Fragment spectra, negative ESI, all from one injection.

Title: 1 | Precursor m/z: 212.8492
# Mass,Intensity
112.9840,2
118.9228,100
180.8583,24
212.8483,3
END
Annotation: Reads as inorganic or metal-containing ion. The spectrum may be mixed. Retention time: 28.9 min. Collision energy 21.5.

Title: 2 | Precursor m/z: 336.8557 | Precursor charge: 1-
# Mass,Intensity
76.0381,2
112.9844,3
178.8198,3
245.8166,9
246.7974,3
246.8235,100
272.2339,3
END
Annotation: Reads as inorganic or metal-containing ion. A better scan would help confirm this. Retention time: 29.0 min. Collision energy 21.5.

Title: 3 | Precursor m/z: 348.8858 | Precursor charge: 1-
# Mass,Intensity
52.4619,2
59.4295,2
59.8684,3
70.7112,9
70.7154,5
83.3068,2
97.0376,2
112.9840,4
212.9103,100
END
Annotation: Reads as inorganic or metal-containing ion. A better scan would help confirm this. Retention time: 28.9 min. Collision energy 21.5.

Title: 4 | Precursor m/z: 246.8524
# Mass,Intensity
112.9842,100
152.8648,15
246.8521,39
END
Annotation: Reads as inorganic or metal-containing ion. Retention time: 29.0 min. Collision energy 21.5.

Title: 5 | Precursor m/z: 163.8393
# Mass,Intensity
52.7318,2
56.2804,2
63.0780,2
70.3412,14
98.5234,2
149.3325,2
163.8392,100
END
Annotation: Reads as inorganic or metal-containing ion. A better scan would help confirm this. Retention time: 28.9 min. Collision energy 21.5.

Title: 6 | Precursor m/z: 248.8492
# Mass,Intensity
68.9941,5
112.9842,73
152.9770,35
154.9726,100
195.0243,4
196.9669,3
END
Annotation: Reads as inorganic or metal-containing ion. The spectrum may be mixed. Retention time: 28.9 min. Collision energy 21.5.

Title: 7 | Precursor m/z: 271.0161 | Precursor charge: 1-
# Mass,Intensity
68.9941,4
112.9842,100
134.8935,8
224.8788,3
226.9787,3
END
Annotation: Reads as inorganic or metal-containing ion. Retention time: 29.0 min. Collision energy 21.5.

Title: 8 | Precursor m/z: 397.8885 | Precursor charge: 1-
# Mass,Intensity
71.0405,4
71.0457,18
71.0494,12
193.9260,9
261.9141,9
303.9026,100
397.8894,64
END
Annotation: Reads as inorganic or metal-containing ion. Retention time: 28.9 min. Collision energy 21.5.

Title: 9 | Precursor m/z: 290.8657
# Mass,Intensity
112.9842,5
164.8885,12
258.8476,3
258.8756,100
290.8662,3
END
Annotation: Reads as inorganic or metal-containing ion. A better scan would help confirm this. Retention time: 28.9 min. Collision energy 21.5.

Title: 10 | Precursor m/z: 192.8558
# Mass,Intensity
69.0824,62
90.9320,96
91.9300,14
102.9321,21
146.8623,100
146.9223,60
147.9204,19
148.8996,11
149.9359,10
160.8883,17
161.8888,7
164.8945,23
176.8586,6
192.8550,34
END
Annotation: Reads as inorganic or metal-containing ion. The spectrum may be mixed. Retention time: 29.0 min. Collision energy 21.5.

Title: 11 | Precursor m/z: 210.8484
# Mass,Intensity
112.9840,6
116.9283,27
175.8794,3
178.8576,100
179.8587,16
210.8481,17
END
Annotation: Reads as inorganic or metal-containing ion. The spectrum may be mixed. Retention time: 29.0 min. Collision energy 21.5.

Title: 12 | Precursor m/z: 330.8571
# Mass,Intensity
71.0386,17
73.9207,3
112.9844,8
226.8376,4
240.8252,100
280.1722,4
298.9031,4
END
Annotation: Reads as inorganic or metal-containing ion. Retention time: 29.0 min. Collision energy 21.5.

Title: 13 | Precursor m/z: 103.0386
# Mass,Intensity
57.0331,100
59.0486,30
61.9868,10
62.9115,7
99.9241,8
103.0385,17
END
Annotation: Neutral losses: CO2 to 59.0486, CH2O2 to 57.0331. Retention time: 29.0 min. Collision energy 21.5.

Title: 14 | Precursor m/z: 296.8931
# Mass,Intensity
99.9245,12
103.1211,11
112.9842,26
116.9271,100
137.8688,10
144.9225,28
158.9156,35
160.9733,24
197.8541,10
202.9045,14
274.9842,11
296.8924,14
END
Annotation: Reads as inorganic or metal-containing ion. Retention time: 28.9 min. Collision energy 21.5.

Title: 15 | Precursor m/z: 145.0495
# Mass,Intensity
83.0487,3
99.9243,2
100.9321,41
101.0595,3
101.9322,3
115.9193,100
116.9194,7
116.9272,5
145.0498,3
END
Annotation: Reads as inorganic or metal-containing ion. The spectrum may be mixed. Retention time: 28.9 min. Collision energy 21.5.

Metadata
Organism: Solanum lycopersicum
Instrument: Thermo Q Exactive Plus Orbitrap
Material: roots
Extract: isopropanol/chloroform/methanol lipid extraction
Strain: Moneymaker
Treatment: control (no waterlogging)
Method: C30 reversed phase, negative mode
Project: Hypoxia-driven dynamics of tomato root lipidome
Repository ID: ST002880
